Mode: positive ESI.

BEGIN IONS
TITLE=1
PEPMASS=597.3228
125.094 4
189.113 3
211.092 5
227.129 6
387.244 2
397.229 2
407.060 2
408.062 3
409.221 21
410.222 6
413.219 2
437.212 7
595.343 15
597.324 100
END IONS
Best ion formula, uncertain: C29H50NaO11+. Elutes at 343 s.
Peak formulas, by exact mass: m/z 125.094 C6H14NaO+; m/z 189.113 C9H17O4+; m/z 211.092 C9H16NaO4+; m/z 227.129 C12H19O4+; m/z 437.212 C21H34NaO8+; m/z 597.324 C29H50NaO11+ (precursor)

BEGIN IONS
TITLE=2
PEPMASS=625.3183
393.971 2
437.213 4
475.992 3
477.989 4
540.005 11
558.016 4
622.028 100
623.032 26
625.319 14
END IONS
Best ion formula, uncertain: C30H50NaO12+. A better scan would help confirm this. Some main peaks are unassigned, so the spectrum may be mixed. Elutes at 348 s.

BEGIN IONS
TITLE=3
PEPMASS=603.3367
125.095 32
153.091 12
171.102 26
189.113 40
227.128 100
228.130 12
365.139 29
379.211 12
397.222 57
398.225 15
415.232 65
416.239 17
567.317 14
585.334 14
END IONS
Best ion formula, uncertain: C30H51O12+. Elutes at 350 s.
Peak formulas, by exact mass: m/z 125.095 C8H13O+; m/z 153.091 C9H13O2+; m/z 171.102 C9H15O3+; m/z 189.113 C9H17O4+; m/z 227.128 C12H19O4+; m/z 379.211 C21H31O6+; m/z 397.222 C21H33O7+; m/z 415.232 C21H35O8+; m/z 567.317 C30H47O10+ (2 H2O lost); m/z 585.334 C30H49O11+ (H2O lost)

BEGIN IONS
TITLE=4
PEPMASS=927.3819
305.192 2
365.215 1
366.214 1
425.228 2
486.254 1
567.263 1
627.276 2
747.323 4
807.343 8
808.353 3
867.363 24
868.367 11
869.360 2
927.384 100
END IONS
Mass differences fit C2H4O2 to 867.363, C6H12O6 to 747.323. Elutes at 354 s.

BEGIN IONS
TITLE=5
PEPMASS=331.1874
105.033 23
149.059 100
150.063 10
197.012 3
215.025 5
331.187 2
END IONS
Tentatively 2-(2-heptoxyethoxy)ethyl benzoate, CCCCCCCOCCOCCOC(=O)c1ccccc1 (C18H28O4, [M+Na]+). Confidence 0.58. Elutes at 357 s.
Chance of each structure for C18H28O4 [M+Na]+: 2-(2-heptoxyethoxy)ethyl benzoate, CCCCCCCOCCOCCOC(=O)c1ccccc1 (58%); not listed (42%)

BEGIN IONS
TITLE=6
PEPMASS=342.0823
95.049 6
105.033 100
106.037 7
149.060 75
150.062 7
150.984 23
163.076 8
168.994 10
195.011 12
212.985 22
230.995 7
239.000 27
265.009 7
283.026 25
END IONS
Likely calcium adduct ion: CaC17H19N2OCl+. Confidence 0.55. Elutes at 359 s.

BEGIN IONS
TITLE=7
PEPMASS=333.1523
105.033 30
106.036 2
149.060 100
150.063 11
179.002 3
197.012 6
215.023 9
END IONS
Tentatively Diethylene glycol dibenzoate, O=C(OCCOCCOC(=O)c1ccccc1)c1ccccc1 (C18H18O5, [M+NH4]+). What was isolated is the M+1 isotope of that ion. Confidence 0.67. Elutes at 361 s.

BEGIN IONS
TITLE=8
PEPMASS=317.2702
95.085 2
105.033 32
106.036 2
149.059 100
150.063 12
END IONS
Likely formula C18H36O4 ([M+H]+, ion C18H37O4+). Elutes at 374 s.

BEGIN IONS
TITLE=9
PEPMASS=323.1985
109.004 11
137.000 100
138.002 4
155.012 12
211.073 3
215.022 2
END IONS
Likely butyl 3-dibutoxyphosphorylpropanoate, CCCCOC(=O)CCP(=O)(OCCCC)OCCCC (C15H31O5P, [M+H]+). Class: Organic phosphonic acids and derivatives. Confidence 0.72. Elutes at 386 s.
Chance of each structure for C15H31O5P [M+H]+: butyl 3-dibutoxyphosphorylpropanoate, CCCCOC(=O)CCP(=O)(OCCCC)OCCCC (72%); not listed (28%)
Peak formulas, by exact mass: m/z 109.004 C2H6O3P+; m/z 137.000 C3H6O4P+

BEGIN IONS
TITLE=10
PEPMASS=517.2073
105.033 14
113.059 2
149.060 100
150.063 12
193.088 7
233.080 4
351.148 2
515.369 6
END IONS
Likely formula C27H32O10 ([M+H]+, ion C27H33O10+). Class: Benzene and substituted derivatives. Confidence 0.70. Elutes at 387 s.
Chance of each structure for C27H32O10 [M+H]+: O=C(CCCC(=O)OCCOCCOC(=O)c1ccccc1)OCCOCCOC(=O)c1ccccc1 (in silico) (15%); CC(C)(C(=O)OCCOCCOC(=O)c1ccccc1)C(=O)OCCOCCOC(=O)c1ccccc1 (in silico) (3%); not listed (82%)
Peak formulas, by exact mass: m/z 105.033 C7H5O+; m/z 149.060 C9H9O2+; m/z 193.088 C11H13O3+

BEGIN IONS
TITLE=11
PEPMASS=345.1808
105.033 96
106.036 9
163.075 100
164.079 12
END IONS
Tentatively butyl 3-dibutoxyphosphorylpropanoate, CCCCOC(=O)CCP(=O)(OCCCC)OCCCC (C15H31O5P, [M+Na]+). Class: Organic phosphonic acids and derivatives. This ion alone may not settle the call. Confidence 0.68. Elutes at 393 s.
Peak formulas, by exact mass: m/z 163.075 C10H11O2+

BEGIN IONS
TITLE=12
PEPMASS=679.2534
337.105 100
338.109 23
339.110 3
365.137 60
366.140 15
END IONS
Best ion formula, uncertain: C38H40NaO10+. This ion alone may not settle the call. Confidence 0.65. Elutes at 394 s.

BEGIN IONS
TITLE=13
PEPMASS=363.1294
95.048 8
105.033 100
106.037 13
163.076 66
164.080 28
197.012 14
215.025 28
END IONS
Ranked ion formulas (unconfirmed): C16H19N4O6+ 0.23. Elutes at 397 s.

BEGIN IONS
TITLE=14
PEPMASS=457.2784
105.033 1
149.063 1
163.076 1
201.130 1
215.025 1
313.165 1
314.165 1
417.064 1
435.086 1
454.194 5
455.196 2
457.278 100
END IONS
Best ion formula, uncertain: C22H42NaO8+. A better scan would help confirm this. Elutes at 399 s.

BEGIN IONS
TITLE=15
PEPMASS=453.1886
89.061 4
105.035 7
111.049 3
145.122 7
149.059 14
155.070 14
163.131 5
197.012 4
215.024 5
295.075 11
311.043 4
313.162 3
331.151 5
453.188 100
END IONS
Best ion formula, uncertain: C24H30NaO7+. A better scan would help confirm this. Confidence 0.70. Elutes at 400 s.
Chance of each structure for C24H30O7 [M+Na]+: CC(COCCOCCOCC(C)OC(=O)c1ccccc1)OC(=O)c1ccccc1 (16%); not listed (84%)
Peak formulas, by exact mass: m/z 105.035 C7H5O+; m/z 145.122 C8H17O2+; m/z 155.070 C8H11O3+; m/z 163.131 C8H19O3+; m/z 453.188 C24H30NaO7+ (precursor)

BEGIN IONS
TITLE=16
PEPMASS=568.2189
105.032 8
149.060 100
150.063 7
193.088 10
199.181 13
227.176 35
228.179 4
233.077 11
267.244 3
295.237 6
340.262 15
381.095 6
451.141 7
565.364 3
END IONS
Likely formula C30H30O10 ([M+NH4]+, ion C30H34NO10+). A better scan would help confirm this. Confidence 0.88. Elutes at 401 s.
Chance of each structure for C30H30O10 [M+NH4]+: O=C(OCCOCCOC(=O)c1ccccc1C(=O)OCCOCCOC(=O)c1ccccc1)c1ccccc1 (in silico) (12%); O=C(OCCOCCOC(=O)c1ccc(C(=O)OCCOCCOC(=O)c2ccccc2)cc1)c1ccccc1 (in silico) (5%); not listed (83%)
Peak formulas, by exact mass: m/z 149.060 C9H9O2+; m/z 193.088 C11H13O3+; m/z 381.095 C21H17O7+; m/z 451.141 C25H23O8+

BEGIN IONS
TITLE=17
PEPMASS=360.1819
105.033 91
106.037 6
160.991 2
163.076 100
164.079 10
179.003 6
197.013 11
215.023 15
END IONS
Tentatively Di(propylene glycol) dibenzoate, CC(COCC(C)OC(=O)c1ccccc1)OC(=O)c1ccccc1 (C20H22O5, [M+NH4]+). Confidence 0.62. Elutes at 405 s.
Chance of each structure for C20H22O5 [M+NH4]+: Di(propylene glycol) dibenzoate, CC(COCC(C)OC(=O)c1ccccc1)OC(=O)c1ccccc1 (62%); 2-(2-benzoyloxypropoxy)propyl benzoate, CC(COC(=O)c1ccccc1)OCC(C)OC(=O)c1ccccc1 (14%); 2-(1-benzoyloxypropan-2-yloxy)propyl benzoate, CC(COC(=O)c1ccccc1)OC(C)COC(=O)c1ccccc1 (6%); 3-(3-benzoyloxypropoxy)propyl benzoate, O=C(OCCCOCCCOC(=O)c1ccccc1)c1ccccc1 (4%); not listed (14%)
Peak formulas, by exact mass: m/z 105.033 C7H5O+; m/z 163.076 C10H11O2+

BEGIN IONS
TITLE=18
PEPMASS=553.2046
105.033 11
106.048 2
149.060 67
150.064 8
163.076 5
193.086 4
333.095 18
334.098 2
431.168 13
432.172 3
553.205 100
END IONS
Best ion formula, uncertain: C28H34NaO10+. A better scan would help confirm this. Confidence 0.73. Elutes at 406 s.
Chance of each structure for C28H34O10 [M+Na]+: bis[2-(2-benzoyloxyethoxy)ethyl] hexanedioate, O=C(CCCCC(=O)OCCOCCOC(=O)c1ccccc1)OCCOCCOC(=O)c1ccccc1 (26%); not listed (74%)
Peak formulas, by exact mass: m/z 149.060 C9H9O2+; m/z 163.076 C10H11O2+; m/z 553.205 C28H34NaO10+ (precursor)

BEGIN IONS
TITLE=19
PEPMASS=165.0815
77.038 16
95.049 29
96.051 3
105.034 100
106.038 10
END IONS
Best ion formula, uncertain: C10H11O2+. What was isolated is the M+2 isotope of that ion. Confidence 0.84. Elutes at 408 s.

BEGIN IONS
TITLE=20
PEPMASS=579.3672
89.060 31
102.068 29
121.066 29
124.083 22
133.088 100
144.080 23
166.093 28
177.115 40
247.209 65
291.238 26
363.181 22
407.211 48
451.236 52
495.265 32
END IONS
Low-mass fragments fit 89.060 C4H9O2+. Elutes at 412 s.

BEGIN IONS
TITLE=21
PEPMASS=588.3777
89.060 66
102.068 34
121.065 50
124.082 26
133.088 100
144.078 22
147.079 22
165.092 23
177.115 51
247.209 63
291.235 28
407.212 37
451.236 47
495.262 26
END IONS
Low-mass fragments fit 89.060 C4H9O2+. Elutes at 413 s.

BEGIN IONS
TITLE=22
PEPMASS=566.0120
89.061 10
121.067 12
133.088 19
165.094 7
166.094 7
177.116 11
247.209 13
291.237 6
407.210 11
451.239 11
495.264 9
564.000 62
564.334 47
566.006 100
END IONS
Low-mass fragments fit 89.061 C4H9O2+. Elutes at 413 s.

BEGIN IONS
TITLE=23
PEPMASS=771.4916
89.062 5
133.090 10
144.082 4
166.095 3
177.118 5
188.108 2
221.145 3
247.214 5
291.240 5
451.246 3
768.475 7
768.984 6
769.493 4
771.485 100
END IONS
Low-mass fragments fit 89.062 C4H9O2+. Elutes at 414 s.

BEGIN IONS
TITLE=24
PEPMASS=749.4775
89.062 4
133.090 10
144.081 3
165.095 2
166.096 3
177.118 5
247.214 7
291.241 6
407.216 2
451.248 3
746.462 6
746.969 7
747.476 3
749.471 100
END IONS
Low-mass fragments fit 89.062 C4H9O2+. Elutes at 414 s.

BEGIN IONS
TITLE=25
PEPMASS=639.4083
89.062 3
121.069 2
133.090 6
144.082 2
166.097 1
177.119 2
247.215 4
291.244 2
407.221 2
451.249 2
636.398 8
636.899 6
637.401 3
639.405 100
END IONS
Best ion formula, uncertain: C33H60NaO10+. A better scan would help confirm this. Elutes at 418 s.

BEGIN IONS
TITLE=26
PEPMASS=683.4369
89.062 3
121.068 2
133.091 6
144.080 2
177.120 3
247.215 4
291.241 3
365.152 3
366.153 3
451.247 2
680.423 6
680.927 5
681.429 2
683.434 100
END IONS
Best ion formula, uncertain: C35H64NaO11+. A better scan would help confirm this. Elutes at 419 s.

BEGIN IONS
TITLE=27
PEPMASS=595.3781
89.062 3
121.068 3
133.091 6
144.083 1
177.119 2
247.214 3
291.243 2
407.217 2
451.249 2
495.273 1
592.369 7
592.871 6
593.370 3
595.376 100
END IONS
Best ion formula, uncertain: C31H56NaO9+. A better scan would help confirm this. Elutes at 420 s.

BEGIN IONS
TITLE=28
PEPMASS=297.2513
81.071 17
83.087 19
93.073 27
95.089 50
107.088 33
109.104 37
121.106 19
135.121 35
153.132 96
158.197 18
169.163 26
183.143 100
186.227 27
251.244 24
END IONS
Mass differences fit CH2O2 to 251.244. Low-mass fragments fit 83.087 C6H11+, 81.071 C6H9+. Elutes at 425 s.

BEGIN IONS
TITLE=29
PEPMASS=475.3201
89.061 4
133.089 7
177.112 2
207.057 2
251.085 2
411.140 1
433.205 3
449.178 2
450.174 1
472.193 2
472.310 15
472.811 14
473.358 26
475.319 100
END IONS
Best ion formula, uncertain: C27H43N2O5+. The call may need more than this one scan. Elutes at 435 s.

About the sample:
Sample origin: Homo sapiens
Instrument: maXis
Preparation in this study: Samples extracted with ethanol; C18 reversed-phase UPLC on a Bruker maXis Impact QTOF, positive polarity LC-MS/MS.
Material: skin swab
Clinical group: healthy late preterm infant
Method: C18 RP-UPLC maXis Impact positive mode
